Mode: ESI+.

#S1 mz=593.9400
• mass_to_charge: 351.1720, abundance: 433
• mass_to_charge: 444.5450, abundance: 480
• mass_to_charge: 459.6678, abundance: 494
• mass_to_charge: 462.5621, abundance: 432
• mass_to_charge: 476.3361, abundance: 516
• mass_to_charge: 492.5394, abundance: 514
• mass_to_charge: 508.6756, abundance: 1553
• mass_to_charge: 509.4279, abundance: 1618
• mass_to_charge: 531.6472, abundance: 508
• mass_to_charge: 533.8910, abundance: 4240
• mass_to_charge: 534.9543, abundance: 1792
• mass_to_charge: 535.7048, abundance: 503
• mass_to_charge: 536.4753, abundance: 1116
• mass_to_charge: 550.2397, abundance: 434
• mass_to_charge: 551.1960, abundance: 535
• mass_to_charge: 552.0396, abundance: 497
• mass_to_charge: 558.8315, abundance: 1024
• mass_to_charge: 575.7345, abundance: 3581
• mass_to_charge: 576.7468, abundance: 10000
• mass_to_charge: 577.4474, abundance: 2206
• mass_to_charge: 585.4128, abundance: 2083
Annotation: Reads as inorganic or metal-containing ion. Estimated probability 0.65. Elutes at 80.7 min.

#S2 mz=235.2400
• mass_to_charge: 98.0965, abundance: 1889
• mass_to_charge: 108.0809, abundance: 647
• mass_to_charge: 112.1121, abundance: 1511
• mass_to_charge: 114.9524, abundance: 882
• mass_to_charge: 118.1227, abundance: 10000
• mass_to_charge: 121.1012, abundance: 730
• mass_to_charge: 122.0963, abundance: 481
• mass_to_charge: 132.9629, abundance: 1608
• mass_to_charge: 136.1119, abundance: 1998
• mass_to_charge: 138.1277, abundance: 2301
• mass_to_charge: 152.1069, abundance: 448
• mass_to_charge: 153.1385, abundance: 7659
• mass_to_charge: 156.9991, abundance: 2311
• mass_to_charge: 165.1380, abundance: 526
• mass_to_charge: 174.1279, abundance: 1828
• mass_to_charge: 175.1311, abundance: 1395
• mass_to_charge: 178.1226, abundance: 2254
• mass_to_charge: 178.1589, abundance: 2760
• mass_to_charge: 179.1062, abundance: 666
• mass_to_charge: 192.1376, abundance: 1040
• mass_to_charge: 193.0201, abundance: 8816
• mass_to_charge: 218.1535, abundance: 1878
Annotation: The ion at 118.1227 would be the monomer if this is a proton-bound dimer. By mass alone: 118.1227 C6H16NO+. Elutes at 81.0 min.

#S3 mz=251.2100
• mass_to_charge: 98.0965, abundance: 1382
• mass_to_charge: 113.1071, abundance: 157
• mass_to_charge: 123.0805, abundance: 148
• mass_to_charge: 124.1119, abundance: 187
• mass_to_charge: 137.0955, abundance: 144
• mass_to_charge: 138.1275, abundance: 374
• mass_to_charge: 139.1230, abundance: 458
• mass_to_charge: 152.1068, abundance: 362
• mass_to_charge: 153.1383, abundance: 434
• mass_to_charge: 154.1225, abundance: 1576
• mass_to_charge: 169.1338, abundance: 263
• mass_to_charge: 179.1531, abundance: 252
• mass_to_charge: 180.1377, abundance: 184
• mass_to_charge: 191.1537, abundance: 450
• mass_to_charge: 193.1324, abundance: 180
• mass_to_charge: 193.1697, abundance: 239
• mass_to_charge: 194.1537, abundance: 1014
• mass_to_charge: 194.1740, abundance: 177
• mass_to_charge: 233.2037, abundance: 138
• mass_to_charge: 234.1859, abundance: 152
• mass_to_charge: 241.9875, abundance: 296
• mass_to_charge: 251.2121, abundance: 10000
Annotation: Formula candidates: C15H27N2O+ (score 0.67, explains 88%). Top candidate: [M+H]+ of C15H26N2O. Under C15H27N2O+: fragments: 194.1537 C12H20NO+, 154.1225 C9H16NO+, 98.0965 C6H12N+. Elutes at 80.6 min.

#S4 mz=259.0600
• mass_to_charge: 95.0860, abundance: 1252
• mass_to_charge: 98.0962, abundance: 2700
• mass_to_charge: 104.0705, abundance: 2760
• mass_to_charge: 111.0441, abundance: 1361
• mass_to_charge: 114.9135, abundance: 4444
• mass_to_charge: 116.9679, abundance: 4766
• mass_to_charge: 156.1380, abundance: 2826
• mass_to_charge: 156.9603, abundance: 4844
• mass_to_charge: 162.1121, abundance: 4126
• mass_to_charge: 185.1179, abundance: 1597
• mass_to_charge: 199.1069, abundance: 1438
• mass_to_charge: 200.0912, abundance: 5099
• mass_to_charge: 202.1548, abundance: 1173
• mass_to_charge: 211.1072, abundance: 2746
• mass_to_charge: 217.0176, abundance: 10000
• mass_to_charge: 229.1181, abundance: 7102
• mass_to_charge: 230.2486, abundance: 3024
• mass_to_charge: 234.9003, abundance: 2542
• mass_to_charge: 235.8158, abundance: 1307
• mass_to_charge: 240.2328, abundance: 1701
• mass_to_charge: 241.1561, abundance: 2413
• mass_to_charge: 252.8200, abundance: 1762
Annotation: By mass alone: 104.0705 C4H10NO2+, 98.0962 C6H12N+. Elutes at 80.5 min.

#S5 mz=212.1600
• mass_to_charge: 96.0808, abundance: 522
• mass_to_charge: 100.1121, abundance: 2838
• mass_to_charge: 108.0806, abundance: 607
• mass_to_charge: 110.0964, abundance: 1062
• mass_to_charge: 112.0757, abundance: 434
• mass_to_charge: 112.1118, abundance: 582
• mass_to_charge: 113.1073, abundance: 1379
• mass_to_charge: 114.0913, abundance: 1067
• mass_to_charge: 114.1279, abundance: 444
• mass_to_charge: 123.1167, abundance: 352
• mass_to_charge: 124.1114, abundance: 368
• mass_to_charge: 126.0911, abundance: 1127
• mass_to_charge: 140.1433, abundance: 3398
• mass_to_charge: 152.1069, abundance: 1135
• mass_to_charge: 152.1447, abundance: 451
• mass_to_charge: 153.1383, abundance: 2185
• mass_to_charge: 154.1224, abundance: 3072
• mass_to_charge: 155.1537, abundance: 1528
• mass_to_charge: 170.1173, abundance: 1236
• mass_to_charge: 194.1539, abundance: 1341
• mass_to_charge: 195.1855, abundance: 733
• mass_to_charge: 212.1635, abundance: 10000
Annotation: Unassigned. Elutes at 81.1 min.

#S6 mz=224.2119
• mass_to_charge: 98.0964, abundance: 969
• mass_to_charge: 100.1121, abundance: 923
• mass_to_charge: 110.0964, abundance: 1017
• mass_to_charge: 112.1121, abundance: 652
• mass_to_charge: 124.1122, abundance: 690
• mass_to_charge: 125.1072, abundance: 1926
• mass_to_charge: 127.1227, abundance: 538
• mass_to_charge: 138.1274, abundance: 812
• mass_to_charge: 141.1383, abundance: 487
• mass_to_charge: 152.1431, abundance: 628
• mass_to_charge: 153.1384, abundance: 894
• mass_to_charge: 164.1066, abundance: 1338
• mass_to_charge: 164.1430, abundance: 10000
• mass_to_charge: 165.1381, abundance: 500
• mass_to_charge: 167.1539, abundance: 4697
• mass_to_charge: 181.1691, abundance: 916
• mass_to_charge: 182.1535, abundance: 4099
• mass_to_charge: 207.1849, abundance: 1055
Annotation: Peaks explained: 207.1849 C13H23N2+, 167.1539 C10H19N2+, 164.1430 C11H18N+, 125.1072 C7H13N2+, 110.0964 C7H12N+, 98.0964 C6H12N+. Likely formula C13H25N3 ([M+H]+, ion C13H26N3+). Estimated probability 0.87. Elutes at 80.8 min.
Candidates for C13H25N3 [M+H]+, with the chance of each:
CC(C)C1N2CC3(C)CN1CC(C)(C2)C3N (0.11)
not listed (0.89)

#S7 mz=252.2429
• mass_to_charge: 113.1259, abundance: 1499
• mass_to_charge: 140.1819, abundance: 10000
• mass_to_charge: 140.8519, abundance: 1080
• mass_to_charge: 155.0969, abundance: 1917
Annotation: Ion formula C15H30N3+; adduct and structure open. This scan alone may not settle the call. Much of the strong signal is not assigned to this ion. Elutes at 80.6 min.

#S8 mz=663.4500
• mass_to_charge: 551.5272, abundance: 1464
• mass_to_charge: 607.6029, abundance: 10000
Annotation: Ion formula C42H64O4P+; adduct and structure open. This scan alone may not settle the call. Much of the strong signal is not assigned to this ion. Elutes at 80.8 min.

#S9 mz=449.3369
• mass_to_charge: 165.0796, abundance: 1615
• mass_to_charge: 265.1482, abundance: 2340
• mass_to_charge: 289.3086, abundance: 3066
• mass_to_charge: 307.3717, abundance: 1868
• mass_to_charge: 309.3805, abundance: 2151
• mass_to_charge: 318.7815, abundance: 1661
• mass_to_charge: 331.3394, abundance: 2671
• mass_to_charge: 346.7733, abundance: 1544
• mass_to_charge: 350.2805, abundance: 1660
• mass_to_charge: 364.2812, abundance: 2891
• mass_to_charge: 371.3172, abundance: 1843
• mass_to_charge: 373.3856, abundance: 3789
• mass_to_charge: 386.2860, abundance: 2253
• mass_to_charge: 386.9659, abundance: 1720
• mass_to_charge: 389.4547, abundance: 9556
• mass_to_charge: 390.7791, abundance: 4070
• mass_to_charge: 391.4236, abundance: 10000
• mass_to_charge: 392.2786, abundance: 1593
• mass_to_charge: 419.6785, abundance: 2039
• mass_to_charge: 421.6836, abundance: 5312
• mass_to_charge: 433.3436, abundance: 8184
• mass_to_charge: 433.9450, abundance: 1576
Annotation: Ion formula probably C26H45N2O4+. This scan alone may not settle the call. Much of the strong signal is not assigned to this ion. Elutes at 80.8 min.

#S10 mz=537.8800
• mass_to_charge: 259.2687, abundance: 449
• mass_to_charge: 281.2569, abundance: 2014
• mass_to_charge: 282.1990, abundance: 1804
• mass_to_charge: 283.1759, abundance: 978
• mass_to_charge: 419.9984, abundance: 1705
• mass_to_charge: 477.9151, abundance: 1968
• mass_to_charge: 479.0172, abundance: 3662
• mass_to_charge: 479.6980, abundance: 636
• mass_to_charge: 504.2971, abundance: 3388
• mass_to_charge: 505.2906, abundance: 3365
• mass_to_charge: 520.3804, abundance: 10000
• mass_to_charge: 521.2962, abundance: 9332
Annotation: Reads as inorganic or metal-containing ion. This scan alone may not settle the call. Estimated probability 0.78. Elutes at 81.2 min.

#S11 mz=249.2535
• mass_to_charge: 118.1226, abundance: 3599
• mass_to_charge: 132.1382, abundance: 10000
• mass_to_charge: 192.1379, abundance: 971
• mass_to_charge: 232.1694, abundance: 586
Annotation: By mass alone: 132.1382 C7H18NO+, 118.1226 C6H16NO+. Elutes at 80.8 min.

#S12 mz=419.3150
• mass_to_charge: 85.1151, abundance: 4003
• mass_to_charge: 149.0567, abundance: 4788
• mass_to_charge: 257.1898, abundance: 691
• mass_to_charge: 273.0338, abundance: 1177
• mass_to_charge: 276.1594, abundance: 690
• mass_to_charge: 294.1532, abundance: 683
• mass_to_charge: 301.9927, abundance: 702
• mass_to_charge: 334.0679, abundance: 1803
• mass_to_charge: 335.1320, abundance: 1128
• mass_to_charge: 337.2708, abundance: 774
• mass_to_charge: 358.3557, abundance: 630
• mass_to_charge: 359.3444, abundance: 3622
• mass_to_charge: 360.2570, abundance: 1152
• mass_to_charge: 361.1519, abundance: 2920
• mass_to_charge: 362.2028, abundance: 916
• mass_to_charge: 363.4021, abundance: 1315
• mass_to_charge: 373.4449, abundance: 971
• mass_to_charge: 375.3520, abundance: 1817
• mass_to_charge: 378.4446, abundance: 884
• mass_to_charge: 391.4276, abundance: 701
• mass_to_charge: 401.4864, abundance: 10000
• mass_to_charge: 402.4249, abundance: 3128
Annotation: Ion formula probably C26H43O4+. This scan alone may not settle the call. Much of the strong signal is not assigned to this ion. Elutes at 81.2 min.

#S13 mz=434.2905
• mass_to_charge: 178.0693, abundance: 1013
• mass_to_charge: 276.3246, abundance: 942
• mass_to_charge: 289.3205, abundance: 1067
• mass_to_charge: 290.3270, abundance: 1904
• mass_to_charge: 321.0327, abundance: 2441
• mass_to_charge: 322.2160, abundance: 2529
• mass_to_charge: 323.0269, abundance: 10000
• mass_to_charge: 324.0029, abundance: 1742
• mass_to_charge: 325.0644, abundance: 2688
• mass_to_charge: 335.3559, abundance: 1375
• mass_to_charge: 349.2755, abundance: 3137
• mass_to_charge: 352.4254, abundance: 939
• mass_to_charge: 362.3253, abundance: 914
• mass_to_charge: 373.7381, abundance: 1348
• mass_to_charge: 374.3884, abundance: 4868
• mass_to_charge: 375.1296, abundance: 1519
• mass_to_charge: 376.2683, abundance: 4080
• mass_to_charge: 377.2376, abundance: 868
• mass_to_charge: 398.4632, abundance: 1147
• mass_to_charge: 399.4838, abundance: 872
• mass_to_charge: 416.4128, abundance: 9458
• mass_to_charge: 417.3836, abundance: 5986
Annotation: Ion formula probably C25H40NO5+. This scan alone may not settle the call. Much of the strong signal is not assigned to this ion. Elutes at 81.0 min.

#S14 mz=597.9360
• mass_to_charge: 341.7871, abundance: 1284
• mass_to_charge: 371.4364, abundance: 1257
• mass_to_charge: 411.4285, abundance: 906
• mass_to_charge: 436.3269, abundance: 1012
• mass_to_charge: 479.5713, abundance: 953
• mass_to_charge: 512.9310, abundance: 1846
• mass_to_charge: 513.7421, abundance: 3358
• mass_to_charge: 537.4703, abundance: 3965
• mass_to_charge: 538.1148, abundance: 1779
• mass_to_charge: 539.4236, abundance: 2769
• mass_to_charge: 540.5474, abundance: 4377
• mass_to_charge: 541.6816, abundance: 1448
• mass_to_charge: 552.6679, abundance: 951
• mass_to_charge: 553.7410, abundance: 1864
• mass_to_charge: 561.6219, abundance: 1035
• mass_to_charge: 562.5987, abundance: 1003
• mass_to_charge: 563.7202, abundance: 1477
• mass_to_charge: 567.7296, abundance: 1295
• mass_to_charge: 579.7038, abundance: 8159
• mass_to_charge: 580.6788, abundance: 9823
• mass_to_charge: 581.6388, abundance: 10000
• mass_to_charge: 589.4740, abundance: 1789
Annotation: Reads as inorganic or metal-containing ion. Estimated probability 0.65. Elutes at 80.7 min.

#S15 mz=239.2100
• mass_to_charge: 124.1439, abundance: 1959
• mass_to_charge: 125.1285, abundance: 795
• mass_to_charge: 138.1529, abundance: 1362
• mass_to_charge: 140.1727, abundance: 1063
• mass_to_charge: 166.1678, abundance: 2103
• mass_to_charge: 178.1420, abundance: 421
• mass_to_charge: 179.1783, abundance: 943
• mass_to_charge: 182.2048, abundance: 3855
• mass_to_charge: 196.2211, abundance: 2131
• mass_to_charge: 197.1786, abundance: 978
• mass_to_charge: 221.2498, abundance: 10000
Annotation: Ion formula C14H27N2O+; adduct and structure open. This scan alone may not settle the call. Much of the strong signal is not assigned to this ion. Elutes at 80.4 min.

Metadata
Organism: Homo sapiens
MS platform: LTQ Orbitrap Velos
Run details: material: primary human airway epithelial cells; method: lipidomics LC-MS/MS positive mode, HSS T3 column, LTQ Orbitrap Velos; time: 24 h; treatment: icMERS-CoV infection
Project: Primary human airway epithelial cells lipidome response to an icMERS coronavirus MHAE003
